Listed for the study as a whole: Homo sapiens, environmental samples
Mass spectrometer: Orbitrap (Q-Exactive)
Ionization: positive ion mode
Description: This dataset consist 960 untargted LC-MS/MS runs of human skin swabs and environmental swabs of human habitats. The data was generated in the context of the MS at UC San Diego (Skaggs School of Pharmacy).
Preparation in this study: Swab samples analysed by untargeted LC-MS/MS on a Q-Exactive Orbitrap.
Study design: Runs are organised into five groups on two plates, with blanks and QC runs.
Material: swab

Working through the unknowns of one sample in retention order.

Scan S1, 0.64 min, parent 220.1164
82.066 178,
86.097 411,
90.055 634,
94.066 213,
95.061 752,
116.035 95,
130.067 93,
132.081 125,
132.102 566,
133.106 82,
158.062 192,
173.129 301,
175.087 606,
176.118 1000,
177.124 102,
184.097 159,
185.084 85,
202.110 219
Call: Tentative composition C9H18NO5+. Some main peaks are unassigned, so the spectrum may be mixed.

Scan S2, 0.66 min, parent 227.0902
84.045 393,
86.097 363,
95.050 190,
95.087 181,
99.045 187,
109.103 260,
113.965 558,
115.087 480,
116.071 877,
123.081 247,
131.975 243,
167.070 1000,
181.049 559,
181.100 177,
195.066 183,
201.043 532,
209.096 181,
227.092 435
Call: Precursor loses C2H6O to 181.049, C2H4O2 to 167.070. By mass alone: 116.071 C5H10NO2+, 115.087 C5H11N2O+, 95.050 C6H7O+, 84.045 C4H6NO+. Often a marker: 84.045 (glutamate or glutamine fragment); isomers are possible.

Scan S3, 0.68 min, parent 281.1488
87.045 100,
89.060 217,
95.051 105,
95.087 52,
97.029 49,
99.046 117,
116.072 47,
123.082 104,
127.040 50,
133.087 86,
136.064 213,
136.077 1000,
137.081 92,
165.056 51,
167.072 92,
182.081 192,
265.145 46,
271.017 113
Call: Likely formula C14H20N2O4 ([M+H]+, ion C14H21N2O4+). Some main peaks are unassigned, so the spectrum may be mixed.

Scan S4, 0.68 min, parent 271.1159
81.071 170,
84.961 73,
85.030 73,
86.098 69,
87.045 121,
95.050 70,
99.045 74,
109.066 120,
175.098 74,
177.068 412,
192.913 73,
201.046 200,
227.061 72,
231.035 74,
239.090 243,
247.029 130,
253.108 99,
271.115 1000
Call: Precursor loses CH4O to 239.090.

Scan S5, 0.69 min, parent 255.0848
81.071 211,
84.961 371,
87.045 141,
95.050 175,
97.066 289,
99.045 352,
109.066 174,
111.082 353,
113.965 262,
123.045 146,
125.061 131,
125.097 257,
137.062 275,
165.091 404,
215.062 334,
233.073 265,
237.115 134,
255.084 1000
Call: Tentative composition C10H16NaO6+. This ion alone may not settle the call.

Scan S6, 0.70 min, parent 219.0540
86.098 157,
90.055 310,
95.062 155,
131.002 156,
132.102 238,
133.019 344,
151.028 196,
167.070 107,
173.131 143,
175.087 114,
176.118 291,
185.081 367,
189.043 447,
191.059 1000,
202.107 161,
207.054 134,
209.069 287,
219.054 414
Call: Probably not a sample metabolite as such: iron adduct ion, FeC5H15N4O2+. This scan alone may not settle the call.

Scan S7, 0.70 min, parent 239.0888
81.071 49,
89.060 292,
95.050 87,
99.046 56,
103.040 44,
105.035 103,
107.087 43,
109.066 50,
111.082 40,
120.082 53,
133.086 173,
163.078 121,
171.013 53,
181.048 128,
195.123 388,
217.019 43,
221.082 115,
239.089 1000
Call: By mass alone: 133.086 C6H13O3+, 95.050 C6H7O+, 89.060 C4H9O2+. Often a marker: 133.086 (polyethylene glycol unit), 89.060 (polyethylene glycol unit); isomers are possible.

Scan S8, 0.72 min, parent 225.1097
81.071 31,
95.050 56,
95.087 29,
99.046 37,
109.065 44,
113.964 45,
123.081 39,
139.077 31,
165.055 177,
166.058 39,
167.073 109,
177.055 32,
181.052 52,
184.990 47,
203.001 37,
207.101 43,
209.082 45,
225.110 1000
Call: Precursor loses H2O to 207.101.

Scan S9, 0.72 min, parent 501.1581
137.060 77 "C8H9O2+",
138.064 10,
206.055 42 "C9H11NaO4+•",
207.065 26 "C11H11O4+",
229.070 7,
317.084 206 "C11H18NaO9+ (loss of C9H12O4)",
318.094 25 "C13H18O9+•",
369.117 35 "C15H22NaO9+ (loss of C5H8O4)",
441.143 6,
501.157 1000 "C20H30NaO13+ precursor"
Call: [M+Na]+ of C20H30O13; a weak lead is COc1cc(OC)c(OC2OC(COC3OCC(O)(CO)C3O)C(O)C(O)C2O)c(OC)c1 or something close to it. Likely class: Organooxygen compounds.

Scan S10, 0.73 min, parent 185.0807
81.070 291 "C6H9+ (loss of C3H4O4)",
85.029 181 "C4H5O2+ (loss of C5H8O2)",
85.065 211 "C5H9O+ (loss of C4H4O3)",
95.086 208 "C7H11+ (loss of C2H2O4)",
97.065 297 "C6H9O+ (loss of C3H4O3)",
98.060 413,
102.092 539,
109.065 474 "C7H9O+ (loss of C2H4O3)",
121.065 298 "C8H9O+ (loss of CH2O2 + H2O)",
123.081 179,
125.060 379 "C7H9O2+ (loss of C2H4O2)",
125.109 269,
126.091 1000,
141.091 238 "C8H13O2+ (loss of CO2)",
149.060 182 "C9H9O2+ (loss of 2 H2O)",
153.055 235 "C8H9O3+ (loss of CH4O)",
166.086 250,
185.080 210 "C9H13O4+ precursor"
Call: Likely formula C9H12O4 ([M+H]+, ion C9H13O4+).
Possible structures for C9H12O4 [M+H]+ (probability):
Vanylglycol, COc1cc(C(O)CO)ccc1O, p=0.15
not listed, p=0.85

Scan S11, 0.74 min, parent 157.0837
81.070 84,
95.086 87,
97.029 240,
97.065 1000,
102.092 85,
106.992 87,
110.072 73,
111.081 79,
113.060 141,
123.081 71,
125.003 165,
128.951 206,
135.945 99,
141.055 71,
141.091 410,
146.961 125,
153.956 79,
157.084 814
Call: Tentative composition C6H14NaO3+. This spectrum alone may not be enough to confirm it.

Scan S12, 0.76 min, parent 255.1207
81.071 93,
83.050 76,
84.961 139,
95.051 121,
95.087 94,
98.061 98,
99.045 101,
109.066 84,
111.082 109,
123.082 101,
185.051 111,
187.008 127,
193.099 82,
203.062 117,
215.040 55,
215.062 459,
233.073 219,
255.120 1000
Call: Unknown.

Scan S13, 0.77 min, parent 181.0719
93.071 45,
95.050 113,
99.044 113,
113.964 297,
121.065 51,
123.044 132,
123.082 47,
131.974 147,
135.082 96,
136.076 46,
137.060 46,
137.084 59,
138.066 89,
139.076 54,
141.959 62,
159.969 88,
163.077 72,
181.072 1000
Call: Tentative composition C7H9N4O2+.

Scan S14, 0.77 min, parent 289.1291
86.097 28 "C5H12N+",
111.045 31 "C6H7O2+ (loss of C8H10N4O)",
123.044 119 "C7H7O2+ (loss of C7H10N4O)",
127.039 28 "C6H7O3+ (loss of C8H10N4)",
135.044 90 "C8H7O2+ (loss of C6H10N4O)",
139.039 184 "C7H7O3+ (loss of C7H10N4)",
151.039 27 "C8H7O3+ (loss of C6H10N4)",
159.080 26,
163.041 25,
165.057 25,
171.101 68,
174.105 25,
176.118 88 "C10H14N3+ (loss of C4H3NO3)",
212.070 139 "C13H10NO2+ (loss of CH7N3O)",
230.081 660 "C13H12NO3+ (loss of CH5N3)",
231.084 111,
271.118 42 "C14H15N4O2+ (loss of H2O)",
289.129 1000 "C14H17N4O3+ precursor"
Call: Likely formula C14H16N4O3 ([M+H]+, ion C14H17N4O3+).

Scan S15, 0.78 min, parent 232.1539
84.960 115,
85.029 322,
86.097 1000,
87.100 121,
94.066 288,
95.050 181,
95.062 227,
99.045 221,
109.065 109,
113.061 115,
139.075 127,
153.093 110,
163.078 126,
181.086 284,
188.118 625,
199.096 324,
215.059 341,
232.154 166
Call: The ion is C11H22NO4+.

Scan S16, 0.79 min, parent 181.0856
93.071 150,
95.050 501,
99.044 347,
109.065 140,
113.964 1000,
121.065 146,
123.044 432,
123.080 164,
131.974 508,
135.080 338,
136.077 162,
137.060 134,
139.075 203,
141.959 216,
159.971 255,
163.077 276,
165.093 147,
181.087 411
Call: Tentative composition C10H13O3+.

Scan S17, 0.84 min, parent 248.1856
81.071 225,
85.065 396 "C5H9O+ (loss of C7H17NO3)",
97.066 200,
99.044 332 "C5H7O2+ (loss of C7H19NO2)",
107.087 264,
109.065 556 "C7H9O+ (loss of C5H17NO3)",
124.088 221,
125.098 186,
127.077 384,
149.098 197,
155.107 1000 "C9H15O2+ (loss of C3H11NO2)",
161.096 323,
167.106 902 "C10H15O2+ (loss of C2H11NO2)",
183.015 231,
184.100 183,
185.117 930 "C10H17O3+ (loss of C2H9NO)",
197.117 518,
215.131 264
Call: Likely formula C12H22O4 ([M+NH4]+, ion C12H26NO4+).

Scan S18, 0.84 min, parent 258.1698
81.071 113 "C6H9+ (loss of C7H15NO4)",
84.082 80,
85.066 26 "C5H9O+ (loss of C8H15NO3)",
86.098 75,
95.051 71,
95.086 41 "C7H11+ (loss of C6H13NO4)",
97.066 36 "C6H9O+ (loss of C7H15NO3)",
99.045 55,
109.066 52,
113.061 28,
123.082 44,
123.117 250 "C9H15+ (loss of C4H9NO4)",
140.144 28 "C9H18N+ (loss of C4H6O4)",
167.072 68,
187.030 28,
189.045 27,
199.030 28,
258.170 1000 "C13H24NO4+ precursor"
Call: Tentative composition C13H24NO4+.

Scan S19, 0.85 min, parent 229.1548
84.045 176 "C4H6NO+ (loss of C7H15NO2)",
85.066 66,
86.097 713 "C5H12N+ (loss of C6H9NO3)",
90.092 120 "C4H12NO+ (loss of C7H9NO2)",
97.065 66 "C6H9O+ (loss of C5H12N2O2)",
99.046 52,
115.088 63,
116.071 424 "C5H10NO2+ (loss of C6H11NO)",
118.086 149 "C5H12NO2+ (loss of C6H9NO)",
130.123 196 "C7H16NO+ (loss of C4H5NO2)",
151.077 69,
167.070 1000,
167.107 70 "C10H15O2+ (loss of CH6N2O)",
168.076 137,
169.086 132 "C9H13O3+ (loss of C2H8N2)",
183.113 193 "C9H15N2O2+ (loss of C2H6O)",
193.089 57,
229.155 561 "C11H21N2O3+ precursor"
Call: Likely formula C11H20N2O3 ([M+H]+, ion C11H21N2O3+). Likely class: Carboxylic acids and derivatives.

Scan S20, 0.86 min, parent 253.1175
87.045 151 "C4H7O2+ (loss of C8H10N2O2)",
89.061 105,
95.051 75,
97.066 37,
99.045 68,
103.039 173 "C4H7O3+ (loss of C8H10N2O)",
109.066 57,
120.081 791 "C8H10N+ (loss of C4H7NO4)",
121.086 88,
123.082 63,
125.061 62,
133.088 76,
166.086 1000 "C9H12NO2+ (loss of C3H5NO2)",
167.090 117,
207.113 285 "C11H15N2O2+ (loss of CH2O2)",
235.109 198,
237.115 60,
253.121 346 "C12H17N2O4+ precursor"
Call: [M+H]+ of C12H16N2O4; probably Ser-phe, NC(CO)C(=O)NC(Cc1ccccc1)C(=O)O or a near isomer. Likely class: Carboxylic acids and derivatives.
Possible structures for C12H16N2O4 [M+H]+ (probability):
Ser-phe, NC(CO)C(=O)NC(Cc1ccccc1)C(=O)O, p=0.84
not listed, p=0.16

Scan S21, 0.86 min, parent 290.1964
84.046 96,
86.098 115,
95.051 81,
123.044 440 "C7H7O2+ (loss of C7H21NO3)",
131.083 189,
132.104 122,
139.039 1000 "C7H7O3+ (loss of C7H21NO2)",
145.032 458,
147.044 184 "C9H7O2+ (loss of C5H21NO3)",
153.093 79,
159.079 124,
162.061 88,
165.057 156,
171.101 406 "C9H15O3+ (loss of C5H13NO2)",
176.121 96,
219.138 73 "C14H19O2+ (loss of H9NO3)",
267.994 84,
290.197 168 "C14H28NO5+ precursor"
Call: Tentative composition C14H28NO5+. This spectrum alone may not be enough to confirm it.

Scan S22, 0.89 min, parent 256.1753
81.071 46,
89.060 1000 "C4H9O2+ (loss of C6H17NO4)",
90.064 33,
95.050 58 "C6H7O+ (loss of C4H19NO5)",
95.087 31,
109.066 37,
111.082 35,
123.118 141,
133.086 653 "C6H13O3+ (loss of C4H13NO3)",
134.091 64,
151.098 56,
177.112 96 "C8H17O4+ (loss of C2H9NO2)",
195.126 45,
239.127 62,
239.149 760 "C10H23O6+ (loss of NH3)",
240.060 34,
240.152 114
Call: [M+NH4]+ of C10H22O6, probably pentaethylene glycol, OCCOCCOCCOCCOCCO.
Possible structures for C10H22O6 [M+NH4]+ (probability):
pentaethylene glycol, OCCOCCOCCOCCOCCO, p=0.80
not listed, p=0.20

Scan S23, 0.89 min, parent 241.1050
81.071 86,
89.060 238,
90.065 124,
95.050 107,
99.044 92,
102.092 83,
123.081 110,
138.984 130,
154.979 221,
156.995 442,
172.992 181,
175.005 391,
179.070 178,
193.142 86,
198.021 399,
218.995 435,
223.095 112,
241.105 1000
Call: Precursor loses H2O to 223.095. By mass alone: 102.092 C5H12NO+, 99.044 C5H7O2+, 89.060 C4H9O2+, 81.071 C6H9+. Often a marker: 89.060 (polyethylene glycol unit); isomers are possible.

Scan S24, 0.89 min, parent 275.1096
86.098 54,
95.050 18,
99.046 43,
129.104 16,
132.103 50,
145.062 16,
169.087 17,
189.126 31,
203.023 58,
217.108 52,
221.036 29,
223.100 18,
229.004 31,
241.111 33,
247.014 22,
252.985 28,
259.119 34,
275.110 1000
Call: No annotation.

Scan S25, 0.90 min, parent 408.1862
167.070 1000 "C9H11O3+",
168.076 101,
193.086 60 "C11H13O3+",
211.096 152 "C11H15O4+ (loss of C6H15NO6)",
229.107 97 "C11H17O5+ (loss of C6H13NO5)"
Call: [M+NH4]+ of C17H26O10; a weak lead is COc1cc(CC(O)CO)cc(OC)c1OC1OC(CO)C(O)C(O)C1O or something close to it.
Possible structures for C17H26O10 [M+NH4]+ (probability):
COc1cc(CC(O)CO)cc(OC)c1OC1OC(CO)C(O)C(O)C1O, p=0.53
Todatriol glucoside, COc1cc(CC(O)COC2OC(CO)C(O)C(O)C2O)cc(O)c1OC, p=0.10
COc1cc(CC(O)COC2OC(CO)C(O)C(O)C2O)cc(OC)c1O, p=0.06
not listed, p=0.31
